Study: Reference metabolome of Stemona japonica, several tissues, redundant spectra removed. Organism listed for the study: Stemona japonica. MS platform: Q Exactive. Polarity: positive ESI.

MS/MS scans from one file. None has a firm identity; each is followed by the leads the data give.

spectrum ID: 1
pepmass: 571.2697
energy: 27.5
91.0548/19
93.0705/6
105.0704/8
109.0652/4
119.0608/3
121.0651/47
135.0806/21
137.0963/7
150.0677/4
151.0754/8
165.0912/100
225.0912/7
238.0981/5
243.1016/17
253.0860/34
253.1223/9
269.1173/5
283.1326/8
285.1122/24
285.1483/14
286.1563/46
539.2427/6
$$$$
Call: Formula candidates: C35H39O7+, score 0.64. If right, neutral C35H38O7, [M+H]+. Under C35H39O7+: assigned ions: 539.2427 C34H35O6+, 285.1483 C18H21O3+, 285.1122 C17H17O4+, 283.1326 C18H19O3+, 269.1173 C17H17O3+, 253.1223 C17H17O2+, 253.0860 C16H13O3+, 243.1016 C15H15O3+, 225.0912 C15H13O2+, 165.0912 C10H13O2+, 151.0754 C9H11O2+, 137.0963 C9H13O+, 135.0806 C9H11O+, 121.0651 C8H9O+, 109.0652 C7H9O+, 105.0704 C8H9+, 93.0705 C7H9+, 91.0548 C7H7+.

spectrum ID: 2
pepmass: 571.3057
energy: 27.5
79.0550/9 C6H7+
91.0548/4
95.0497/2
103.0547/6 C8H7+
104.1073/2
105.0703/33 C8H9+
120.0573/3
121.0652/6 C8H9O+
135.0806/100 C9H11O+
150.0676/2
165.0911/3
$$$$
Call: Ion formula probably C36H43O6+.
Chance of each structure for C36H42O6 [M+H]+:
COc1ccc(C(C)c2c(OC)cc(OC)cc2C(c2c(C)cc(OC)cc2OC)C(C)c2ccc(OC)cc2)cc1, p=17%
COc1ccc(C(C)c2c(OC)cc(OC)cc2C(C)C(c2ccc(OC)cc2)c2c(C)cc(OC)cc2OC)cc1, p=9%
none of these, p=74%

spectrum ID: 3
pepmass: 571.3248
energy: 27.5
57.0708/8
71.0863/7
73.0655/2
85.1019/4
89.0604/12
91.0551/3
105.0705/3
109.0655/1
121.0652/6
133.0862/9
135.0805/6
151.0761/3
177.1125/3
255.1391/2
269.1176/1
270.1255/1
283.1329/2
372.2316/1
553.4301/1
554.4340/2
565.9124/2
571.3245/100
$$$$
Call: By mass alone: 135.0805 C9H11O+, 133.0862 C6H13O3+, 121.0652 C8H9O+, 105.0705 C8H9+.

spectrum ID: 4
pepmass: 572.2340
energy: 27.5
85.0290/3
91.0548/7 C7H7+
97.0289/2
105.0704/3
117.0700/2
119.0495/6 C8H7O+
121.0651/5 C8H9O+
127.0390/3
133.0649/19 C9H9O+
137.0596/5 C8H9O2+
142.0776/3
145.0496/2
157.1013/16 C12H13+
175.1118/100 C12H15O+
176.1153/3
345.0829/3
$$$$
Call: Ion formula probably C26H38NO13+.

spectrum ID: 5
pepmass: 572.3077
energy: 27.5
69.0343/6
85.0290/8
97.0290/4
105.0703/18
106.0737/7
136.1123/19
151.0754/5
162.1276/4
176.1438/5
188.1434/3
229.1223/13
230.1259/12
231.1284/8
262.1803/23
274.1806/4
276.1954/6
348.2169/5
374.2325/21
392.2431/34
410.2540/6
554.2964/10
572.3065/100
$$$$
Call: Neutral losses: H2O to 554.2964, C6H10O5 to 410.2540, C6H12O6 to 392.2431. By mass alone: 162.1276 C11H16N+, 136.1123 C9H14N+, 105.0703 C8H9+, 97.0290 C5H5O2+, 85.0290 C4H5O2+.

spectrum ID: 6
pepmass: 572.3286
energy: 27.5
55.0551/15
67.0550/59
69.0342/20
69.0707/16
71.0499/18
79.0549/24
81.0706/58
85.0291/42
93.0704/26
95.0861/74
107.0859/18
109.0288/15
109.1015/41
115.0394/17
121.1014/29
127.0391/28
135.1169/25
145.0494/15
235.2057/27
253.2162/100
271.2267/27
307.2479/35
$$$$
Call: By mass alone: 135.1169 C10H15+, 127.0391 C6H7O3+, 121.1014 C9H13+, 115.0394 C5H7O3+, 109.1015 C8H13+, 109.0288 C6H5O2+, 107.0859 C8H11+, 95.0861 C7H11+, 93.0704 C7H9+, 85.0291 C4H5O2+.

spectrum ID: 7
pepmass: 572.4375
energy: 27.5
57.0708/25 C4H9+
59.0498/2
71.0863/25 C5H11+
73.0656/9 C4H9O+
85.1018/26 C6H13+
87.0448/7 C4H7O2+
89.0603/100 C4H9O2+
99.1172/4
107.0718/2
109.1015/2
117.0913/6 C6H13O2+
133.0861/49 C6H13O3+
141.1637/4 C10H21+
177.1122/21 C8H17O4+
185.1907/6 C12H25O+
221.1383/6 C10H21O5+
229.2161/7 C14H29O2+
239.1498/3
273.2431/7 C16H33O3+
415.2553/3
547.5463/3
555.4089/9 C28H59O10+ loss of NH3
$$$$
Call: Tentatively CCCCCCCCCCOCCOCCOCCOCCOCCOCCOCCOCCOCCO or a related isomer (C28H58O10, [M+NH4]+). Likely class: Organooxygen compounds.
Chance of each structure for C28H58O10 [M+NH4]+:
CCCCCCCCCCOCCOCCOCCOCCOCCOCCOCCOCCOCCO, p=54%
CC(C)CCCCCCCOCCOCCOCCOCCOCCOCCOCCOCCOCCO, p=4%
none of these, p=42%

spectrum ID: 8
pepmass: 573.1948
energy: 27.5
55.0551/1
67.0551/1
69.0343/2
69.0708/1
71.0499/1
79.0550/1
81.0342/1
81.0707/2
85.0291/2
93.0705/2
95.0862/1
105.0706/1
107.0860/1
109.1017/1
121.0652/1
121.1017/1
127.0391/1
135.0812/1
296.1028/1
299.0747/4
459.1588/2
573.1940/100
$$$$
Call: By mass alone: 127.0391 C6H7O3+, 121.1017 C9H13+, 121.0652 C8H9O+, 109.1017 C8H13+, 107.0860 C8H11+, 95.0862 C7H11+, 93.0705 C7H9+, 85.0291 C4H5O2+.
